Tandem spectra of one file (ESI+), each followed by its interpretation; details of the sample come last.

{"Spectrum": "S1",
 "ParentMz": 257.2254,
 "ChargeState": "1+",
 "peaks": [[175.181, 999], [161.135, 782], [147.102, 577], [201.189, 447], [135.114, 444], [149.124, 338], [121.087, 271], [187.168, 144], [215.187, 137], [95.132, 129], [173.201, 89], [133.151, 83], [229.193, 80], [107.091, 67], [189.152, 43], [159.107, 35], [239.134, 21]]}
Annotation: Ion formula C19H29+; adduct and structure open. This scan alone may not settle the call. Some main peaks are unassigned, so the spectrum may be mixed. Elutes at 1761 s.

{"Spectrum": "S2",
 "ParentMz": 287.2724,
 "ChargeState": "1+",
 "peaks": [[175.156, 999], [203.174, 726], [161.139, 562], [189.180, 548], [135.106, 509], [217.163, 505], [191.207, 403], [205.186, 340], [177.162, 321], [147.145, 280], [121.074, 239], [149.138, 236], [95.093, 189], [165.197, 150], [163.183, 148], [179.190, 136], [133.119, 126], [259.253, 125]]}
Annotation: Ion formula C21H35+; adduct and structure open. This scan alone may not settle the call. Some main peaks are unassigned, so the spectrum may be mixed. Elutes at 1763 s.

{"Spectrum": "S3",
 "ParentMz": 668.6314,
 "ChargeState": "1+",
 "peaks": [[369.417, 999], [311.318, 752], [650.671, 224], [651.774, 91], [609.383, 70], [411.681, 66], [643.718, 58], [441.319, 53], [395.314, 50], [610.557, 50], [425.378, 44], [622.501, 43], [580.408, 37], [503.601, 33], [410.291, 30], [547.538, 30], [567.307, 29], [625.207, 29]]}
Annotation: Ion formula C45H82NO2+; adduct and structure open. This scan alone may not settle the call. Elutes at 1764 s.

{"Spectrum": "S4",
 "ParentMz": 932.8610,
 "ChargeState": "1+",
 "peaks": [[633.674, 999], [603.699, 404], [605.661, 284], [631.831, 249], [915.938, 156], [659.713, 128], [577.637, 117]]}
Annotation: Best ion formula, uncertain: C59H114NO6+. Elutes at 1765 s.

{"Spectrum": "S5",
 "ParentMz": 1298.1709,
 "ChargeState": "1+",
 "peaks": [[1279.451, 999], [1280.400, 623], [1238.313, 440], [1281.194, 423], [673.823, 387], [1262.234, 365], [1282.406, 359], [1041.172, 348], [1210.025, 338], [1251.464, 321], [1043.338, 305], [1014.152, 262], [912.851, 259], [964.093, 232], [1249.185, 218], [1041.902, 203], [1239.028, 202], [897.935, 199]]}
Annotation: Ion formula C90H153O4+; adduct and structure open. This ion alone may not settle the call. Elutes at 1766 s.

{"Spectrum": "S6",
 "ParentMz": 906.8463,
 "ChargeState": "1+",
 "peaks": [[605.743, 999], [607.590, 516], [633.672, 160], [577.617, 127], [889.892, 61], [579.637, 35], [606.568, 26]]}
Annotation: Ion formula C57H112NO6+; adduct and structure open. This scan alone may not settle the call. Elutes at 1767 s.

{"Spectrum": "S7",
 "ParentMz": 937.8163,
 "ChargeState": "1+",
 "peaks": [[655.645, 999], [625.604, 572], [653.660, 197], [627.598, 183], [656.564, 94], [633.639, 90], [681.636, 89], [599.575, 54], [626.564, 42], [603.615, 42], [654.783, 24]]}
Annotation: Ion formula C59H110NaO6+; adduct and structure open. This scan alone may not settle the call. Elutes at 1768 s.

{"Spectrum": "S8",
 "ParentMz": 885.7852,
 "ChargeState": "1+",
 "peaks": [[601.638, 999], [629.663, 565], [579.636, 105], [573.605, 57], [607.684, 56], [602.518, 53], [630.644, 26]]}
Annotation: Ion formula C55H106NaO6+; adduct and structure open. This scan alone may not settle the call. Elutes at 1770 s.

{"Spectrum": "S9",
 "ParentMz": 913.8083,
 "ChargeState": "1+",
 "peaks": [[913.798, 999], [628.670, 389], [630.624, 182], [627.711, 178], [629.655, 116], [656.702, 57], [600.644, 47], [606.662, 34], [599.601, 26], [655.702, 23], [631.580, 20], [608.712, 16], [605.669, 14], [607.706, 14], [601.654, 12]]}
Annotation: Best ion formula, uncertain: C59H107O6+. The selected precursor is its M+2 isotope peak. Elutes at 1770 s.

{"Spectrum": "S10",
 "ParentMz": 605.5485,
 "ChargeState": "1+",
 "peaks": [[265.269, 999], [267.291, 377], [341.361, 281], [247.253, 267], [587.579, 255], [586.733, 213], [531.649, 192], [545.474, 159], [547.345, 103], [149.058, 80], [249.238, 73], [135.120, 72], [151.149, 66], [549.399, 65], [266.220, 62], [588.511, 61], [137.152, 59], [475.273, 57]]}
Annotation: Ion formula C39H73O4+; adduct and structure open. This scan alone may not settle the call. Elutes at 1774 s.

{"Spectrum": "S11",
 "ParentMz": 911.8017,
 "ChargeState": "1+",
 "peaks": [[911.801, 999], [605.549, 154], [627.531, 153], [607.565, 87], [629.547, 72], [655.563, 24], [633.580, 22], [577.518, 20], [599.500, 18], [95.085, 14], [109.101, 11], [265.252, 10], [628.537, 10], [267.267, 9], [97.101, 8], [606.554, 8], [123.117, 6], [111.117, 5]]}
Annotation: C57H108NaO6+; most likely C57H108O6 as [M+Na]+. No structure assigned. Likely class: Glycerolipids. (p = 0.87). Elutes at 1777 s.
Peaks:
  911.801: C57H108NaO6+ precursor
  655.563: C41H76NaO4+
  627.531: C39H72NaO4+
  599.500: C37H68NaO4+
  577.518: C37H69O4+
  267.267: C18H35O+
  265.252: C18H33O+
  109.101: C8H13+
  97.101: C7H13+
  95.085: C7H11+

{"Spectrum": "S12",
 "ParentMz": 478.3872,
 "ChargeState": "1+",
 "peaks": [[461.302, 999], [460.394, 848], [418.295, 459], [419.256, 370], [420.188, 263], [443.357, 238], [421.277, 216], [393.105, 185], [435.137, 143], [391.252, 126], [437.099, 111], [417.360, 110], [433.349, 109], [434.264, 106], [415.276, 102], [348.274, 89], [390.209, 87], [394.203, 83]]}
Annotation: Best ion formula, uncertain: C29H52NO4+. This scan alone may not settle the call. Elutes at 1784 s.

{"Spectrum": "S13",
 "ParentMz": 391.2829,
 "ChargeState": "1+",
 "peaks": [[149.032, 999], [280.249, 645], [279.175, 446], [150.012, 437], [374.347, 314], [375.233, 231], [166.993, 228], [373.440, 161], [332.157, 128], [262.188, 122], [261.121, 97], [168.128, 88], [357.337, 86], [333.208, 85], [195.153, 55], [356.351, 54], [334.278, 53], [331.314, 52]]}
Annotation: Ion formula C24H39O4+; adduct and structure open. This scan alone may not settle the call. Some main peaks are unassigned, so the spectrum may be mixed. Elutes at 1786 s.

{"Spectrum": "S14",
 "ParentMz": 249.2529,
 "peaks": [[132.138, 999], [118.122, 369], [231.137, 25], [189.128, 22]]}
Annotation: By mass alone: 132.138 C7H18NO+, 118.122 C6H16NO+. Elutes at 1805 s.

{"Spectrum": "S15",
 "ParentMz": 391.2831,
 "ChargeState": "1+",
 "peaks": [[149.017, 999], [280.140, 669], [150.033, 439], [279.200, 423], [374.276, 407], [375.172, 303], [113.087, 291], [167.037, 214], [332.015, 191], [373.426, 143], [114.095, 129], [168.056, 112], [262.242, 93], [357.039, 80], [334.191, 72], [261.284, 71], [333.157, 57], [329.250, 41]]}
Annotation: Best ion formula, uncertain: C24H39O4+. This scan alone may not settle the call. Some main peaks are unassigned, so the spectrum may be mixed. Elutes at 1807 s.

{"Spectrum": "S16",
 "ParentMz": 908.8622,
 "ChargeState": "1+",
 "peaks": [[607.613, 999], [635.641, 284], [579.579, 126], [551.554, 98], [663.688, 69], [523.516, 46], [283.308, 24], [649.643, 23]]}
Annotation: Ion formula C57H114NO6+; adduct and structure open. Elutes at 1820 s.

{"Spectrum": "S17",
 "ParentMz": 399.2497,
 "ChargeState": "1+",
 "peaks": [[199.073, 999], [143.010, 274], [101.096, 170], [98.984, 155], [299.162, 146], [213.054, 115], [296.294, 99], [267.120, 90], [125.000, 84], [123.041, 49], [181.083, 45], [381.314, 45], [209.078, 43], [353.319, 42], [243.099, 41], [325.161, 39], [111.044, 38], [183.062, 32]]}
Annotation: [M+H]+ of C18H39O7P; best candidate, uncertain: Tri(butoxyethyl)phosphate, CCCCOCCOP(=O)(OCCOCCCC)OCCOCCCC. Likely class: Organic phosphoric acids and derivatives. (p = 0.54). Elutes at 1828 s.
Peaks:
  299.162: C12H28O6P+ loss of C6H12O
  243.099: C8H20O6P+ loss of C10H20O
  199.073: C6H16O5P+
  143.010: C2H8O5P+
  125.000: C2H6O4P+
  101.096: C6H13O+
  98.984: H4O4P+
Chance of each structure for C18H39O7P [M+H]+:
  Tri(butoxyethyl)phosphate, CCCCOCCOP(=O)(OCCOCCCC)OCCOCCCC: 0.54
  other: 0.46

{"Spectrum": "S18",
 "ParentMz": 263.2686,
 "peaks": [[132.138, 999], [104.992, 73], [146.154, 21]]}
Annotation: Best ion formula, uncertain: C14H35N2O2+. (p = 0.74). Elutes at 1831 s.
Peaks:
  132.138: C7H18NO+ loss of C7H17NO

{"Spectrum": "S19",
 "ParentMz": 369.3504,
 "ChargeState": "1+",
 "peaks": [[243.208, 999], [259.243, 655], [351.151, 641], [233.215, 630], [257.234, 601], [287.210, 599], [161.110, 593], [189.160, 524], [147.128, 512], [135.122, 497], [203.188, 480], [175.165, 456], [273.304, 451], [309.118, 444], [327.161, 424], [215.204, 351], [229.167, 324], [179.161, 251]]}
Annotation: Best ion formula, uncertain: C27H45+. This scan alone may not settle the call. Some main peaks are unassigned, so the spectrum may be mixed. Elutes at 1832 s.

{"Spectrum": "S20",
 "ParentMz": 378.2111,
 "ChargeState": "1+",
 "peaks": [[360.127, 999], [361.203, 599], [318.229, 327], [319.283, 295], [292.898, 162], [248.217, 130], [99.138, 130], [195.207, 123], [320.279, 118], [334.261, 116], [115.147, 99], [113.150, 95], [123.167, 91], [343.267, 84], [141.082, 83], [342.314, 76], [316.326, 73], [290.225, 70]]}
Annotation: Best ion formula, uncertain: C17H32NO8+. This scan alone may not settle the call. Elutes at 1840 s.

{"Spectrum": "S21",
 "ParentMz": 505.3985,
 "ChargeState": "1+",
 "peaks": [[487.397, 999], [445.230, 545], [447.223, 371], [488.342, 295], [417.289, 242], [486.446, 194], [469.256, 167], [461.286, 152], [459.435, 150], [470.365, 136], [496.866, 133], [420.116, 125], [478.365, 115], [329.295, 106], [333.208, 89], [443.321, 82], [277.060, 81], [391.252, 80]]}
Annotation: Best ion formula, uncertain: C30H53N2O4+. This scan alone may not settle the call. Elutes at 1843 s.

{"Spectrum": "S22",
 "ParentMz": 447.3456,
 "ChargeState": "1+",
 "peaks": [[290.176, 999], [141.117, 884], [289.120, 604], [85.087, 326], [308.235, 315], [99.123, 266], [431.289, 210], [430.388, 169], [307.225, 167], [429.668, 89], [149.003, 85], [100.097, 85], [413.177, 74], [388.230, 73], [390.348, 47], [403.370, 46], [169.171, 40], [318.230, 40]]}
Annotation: Best ion formula, uncertain: C28H47O4+. Some main peaks are unassigned, so the spectrum may be mixed. Elutes at 1848 s.

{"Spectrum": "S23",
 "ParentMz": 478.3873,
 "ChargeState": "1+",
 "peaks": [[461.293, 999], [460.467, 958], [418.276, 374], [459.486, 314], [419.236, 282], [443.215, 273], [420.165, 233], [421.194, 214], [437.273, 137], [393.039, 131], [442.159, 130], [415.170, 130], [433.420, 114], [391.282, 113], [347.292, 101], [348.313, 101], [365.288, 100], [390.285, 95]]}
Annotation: Best ion formula, uncertain: C29H52NO4+. Elutes at 1849 s.

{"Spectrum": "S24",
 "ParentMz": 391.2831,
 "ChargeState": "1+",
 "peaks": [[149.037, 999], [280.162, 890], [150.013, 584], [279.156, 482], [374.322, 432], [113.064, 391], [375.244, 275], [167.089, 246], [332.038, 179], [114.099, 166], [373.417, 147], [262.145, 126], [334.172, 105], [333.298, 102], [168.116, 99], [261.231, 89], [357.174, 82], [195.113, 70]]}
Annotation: Best ion formula, uncertain: C24H39O4+. Some main peaks are unassigned, so the spectrum may be mixed. Elutes at 1872 s.

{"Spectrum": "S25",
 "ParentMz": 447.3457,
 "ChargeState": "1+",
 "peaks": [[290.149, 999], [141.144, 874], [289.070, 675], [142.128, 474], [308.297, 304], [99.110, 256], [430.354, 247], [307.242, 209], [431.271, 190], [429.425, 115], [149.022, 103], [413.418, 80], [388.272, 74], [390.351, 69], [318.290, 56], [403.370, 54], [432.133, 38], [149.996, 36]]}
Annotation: Best ion formula, uncertain: C28H47O4+. Some main peaks are unassigned, so the spectrum may be mixed. Elutes at 1875 s.

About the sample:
MS platform: LTQ Velos ETD
Sample: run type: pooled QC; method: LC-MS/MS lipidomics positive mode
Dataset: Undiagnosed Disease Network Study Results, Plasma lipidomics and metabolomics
